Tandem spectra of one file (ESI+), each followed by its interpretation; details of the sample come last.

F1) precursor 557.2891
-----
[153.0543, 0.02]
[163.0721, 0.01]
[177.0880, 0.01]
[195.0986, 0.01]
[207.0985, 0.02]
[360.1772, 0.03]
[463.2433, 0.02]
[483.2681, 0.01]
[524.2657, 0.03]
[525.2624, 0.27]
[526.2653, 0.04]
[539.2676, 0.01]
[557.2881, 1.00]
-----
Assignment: Neutral losses: CH4O to 525.2624. Low-mass fragments fit 153.0543 C8H9O3+. No confident formula. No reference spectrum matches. Observed at 264 s.

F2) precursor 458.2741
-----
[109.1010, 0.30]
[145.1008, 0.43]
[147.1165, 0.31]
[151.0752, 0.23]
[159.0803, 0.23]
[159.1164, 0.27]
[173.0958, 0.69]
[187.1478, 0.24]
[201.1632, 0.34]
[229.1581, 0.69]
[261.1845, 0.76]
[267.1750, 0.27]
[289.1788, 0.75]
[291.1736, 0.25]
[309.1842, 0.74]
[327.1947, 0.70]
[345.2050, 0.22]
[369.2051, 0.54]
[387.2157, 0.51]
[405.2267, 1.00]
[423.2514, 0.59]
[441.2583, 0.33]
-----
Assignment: Likely formula C23H36O8 ([M+NH4]+, ion C23H40NO8+). Observed at 265 s.
Peak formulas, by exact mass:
- 405.2267 C23H33O6+
- 387.2157 C23H31O5+
- 369.2051 C23H29O4+
- 345.2050 C21H29O4+
- 327.1947 C21H27O3+
- 309.1842 C21H25O2+
- 261.1845 C17H25O2+
- 229.1581 C16H21O+
- 201.1632 C15H21+
- 187.1478 C14H19+
- 173.0958 C12H13O+
- 159.1164 C12H15+
- 159.0803 C11H11O+
- 151.0752 C9H11O2+
- 147.1165 C11H15+
- 145.1008 C11H13+
- 109.1010 C8H13+

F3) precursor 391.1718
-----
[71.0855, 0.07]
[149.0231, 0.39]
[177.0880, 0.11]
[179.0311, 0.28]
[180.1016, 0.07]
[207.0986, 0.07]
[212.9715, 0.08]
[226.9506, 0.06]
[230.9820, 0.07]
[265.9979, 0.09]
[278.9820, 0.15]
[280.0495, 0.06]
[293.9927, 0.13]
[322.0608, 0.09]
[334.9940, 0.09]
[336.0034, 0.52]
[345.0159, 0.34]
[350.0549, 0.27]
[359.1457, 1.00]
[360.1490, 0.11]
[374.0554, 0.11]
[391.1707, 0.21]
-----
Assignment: Likely formula C19H28O7 ([M+Na]+, ion C19H28NaO7+). Observed at 296 s.
Peak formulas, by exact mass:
- 391.1707 precursor
- 359.1457 C18H24NaO6+
- 207.0986 C10H16NaO3+
- 179.0311 C7H8NaO4+
- 177.0880 C9H14NaO2+
- 149.0231 C8H5O3+
- 71.0855 C5H11+

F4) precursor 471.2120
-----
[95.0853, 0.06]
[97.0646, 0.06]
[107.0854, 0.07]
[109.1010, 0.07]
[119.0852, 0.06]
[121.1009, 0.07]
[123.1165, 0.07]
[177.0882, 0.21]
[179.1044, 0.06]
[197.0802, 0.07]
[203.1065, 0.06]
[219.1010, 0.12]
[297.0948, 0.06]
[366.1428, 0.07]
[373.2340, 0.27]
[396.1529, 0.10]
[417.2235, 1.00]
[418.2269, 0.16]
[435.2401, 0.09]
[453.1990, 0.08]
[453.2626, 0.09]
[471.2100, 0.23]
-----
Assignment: Low-mass fragments fit 123.1165 C9H15+, 121.1009 C9H13+, 119.0852 C9H11+, 109.1010 C8H13+, 107.0854 C8H11+, 97.0646 C6H9O+, 95.0853 C7H11+. No confident formula. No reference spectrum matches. Observed at 310 s.

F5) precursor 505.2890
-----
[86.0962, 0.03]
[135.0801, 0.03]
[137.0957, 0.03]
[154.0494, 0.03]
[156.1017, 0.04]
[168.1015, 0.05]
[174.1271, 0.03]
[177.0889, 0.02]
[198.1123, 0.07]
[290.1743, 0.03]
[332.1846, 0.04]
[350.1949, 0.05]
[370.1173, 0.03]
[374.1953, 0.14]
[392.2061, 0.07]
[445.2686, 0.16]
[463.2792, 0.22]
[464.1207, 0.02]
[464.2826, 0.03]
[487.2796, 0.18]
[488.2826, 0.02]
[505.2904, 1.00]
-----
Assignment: Likely formula C27H40N2O7 ([M+H]+, ion C27H41N2O7+). Observed at 312 s.
Peak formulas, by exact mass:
- 505.2904 precursor
- 487.2796 C27H39N2O6+
- 463.2792 C25H39N2O6+
- 445.2686 C25H37N2O5+
- 392.2061 C21H30NO6+
- 374.1953 C21H28NO5+
- 350.1949 C19H28NO5+
- 332.1846 C19H26NO4+
- 290.1743 C17H24NO3+
- 198.1123 C10H16NO3+
- 174.1271 C12H16N+
- 168.1015 C9H14NO2+
- 156.1017 C8H14NO2+
- 154.0494 C7H8NO3+
- 137.0957 C9H13O+
- 135.0801 C9H11O+
- 86.0962 C5H12N+

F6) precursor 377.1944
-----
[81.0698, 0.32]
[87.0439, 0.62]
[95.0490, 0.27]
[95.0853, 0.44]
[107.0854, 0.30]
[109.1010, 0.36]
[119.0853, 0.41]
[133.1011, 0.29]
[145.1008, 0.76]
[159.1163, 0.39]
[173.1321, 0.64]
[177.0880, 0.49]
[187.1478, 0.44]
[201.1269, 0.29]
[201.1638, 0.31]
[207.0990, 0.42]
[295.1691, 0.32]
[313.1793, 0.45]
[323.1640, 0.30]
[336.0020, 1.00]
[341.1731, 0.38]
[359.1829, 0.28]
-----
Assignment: The ion is C21H29O6+. Observed at 322 s.
Peak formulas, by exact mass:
- 341.1731 C21H25O4+
- 323.1640 C21H23O3+
- 313.1793 C20H25O3+
- 295.1691 C20H23O2+
- 201.1638 C15H21+
- 201.1269 C14H17O+
- 187.1478 C14H19+
- 173.1321 C13H17+
- 159.1163 C12H15+
- 145.1008 C11H13+
- 133.1011 C10H13+
- 119.0853 C9H11+
- 109.1010 C8H13+
- 107.0854 C8H11+
- 95.0853 C7H11+
- 95.0490 C6H7O+
- 87.0439 C4H7O2+
- 81.0698 C6H9+

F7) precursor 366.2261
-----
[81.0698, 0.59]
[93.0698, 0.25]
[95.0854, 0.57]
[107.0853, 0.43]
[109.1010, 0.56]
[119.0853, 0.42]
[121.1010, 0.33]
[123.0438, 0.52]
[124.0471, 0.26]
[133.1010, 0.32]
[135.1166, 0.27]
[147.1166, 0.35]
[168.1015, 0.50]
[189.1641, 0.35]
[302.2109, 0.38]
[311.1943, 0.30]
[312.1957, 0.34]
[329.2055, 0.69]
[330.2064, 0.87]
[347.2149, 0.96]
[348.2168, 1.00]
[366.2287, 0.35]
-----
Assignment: Likely formula C20H31NO5 ([M+H]+, ion C20H32NO5+). Observed at 323 s.
Peak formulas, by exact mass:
- 366.2287 precursor
- 348.2168 C20H30NO4+
- 330.2064 C20H28NO3+
- 312.1957 C20H26NO2+
- 302.2109 C19H28NO2+
- 189.1641 C14H21+
- 168.1015 C9H14NO2+
- 147.1166 C11H15+
- 135.1166 C10H15+
- 133.1010 C10H13+
- 123.0438 C7H7O2+
- 121.1010 C9H13+
- 119.0853 C9H11+
- 109.1010 C8H13+
- 107.0853 C8H11+
- 95.0854 C7H11+
- 93.0698 C7H9+
- 81.0698 C6H9+

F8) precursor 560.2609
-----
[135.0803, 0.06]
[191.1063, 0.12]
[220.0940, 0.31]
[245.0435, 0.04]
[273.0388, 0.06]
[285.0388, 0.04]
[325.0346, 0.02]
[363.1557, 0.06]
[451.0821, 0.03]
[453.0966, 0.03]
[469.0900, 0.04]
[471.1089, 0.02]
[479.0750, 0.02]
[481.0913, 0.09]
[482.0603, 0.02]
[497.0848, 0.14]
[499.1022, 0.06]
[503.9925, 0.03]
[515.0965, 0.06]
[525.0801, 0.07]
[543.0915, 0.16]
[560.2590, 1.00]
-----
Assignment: Low-mass fragments fit 135.0803 C9H11O+. No confident formula. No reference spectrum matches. Observed at 342 s.

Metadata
Source: Alternaria
Instrument: Q Exactive
Study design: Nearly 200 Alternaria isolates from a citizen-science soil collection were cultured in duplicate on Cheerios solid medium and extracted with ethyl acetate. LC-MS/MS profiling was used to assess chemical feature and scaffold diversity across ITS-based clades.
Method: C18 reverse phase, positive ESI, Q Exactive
Extract: ethyl acetate
Material: fungal culture extract
Time: 3 weeks
Title: Chemical and Genetic Fungal Diversity
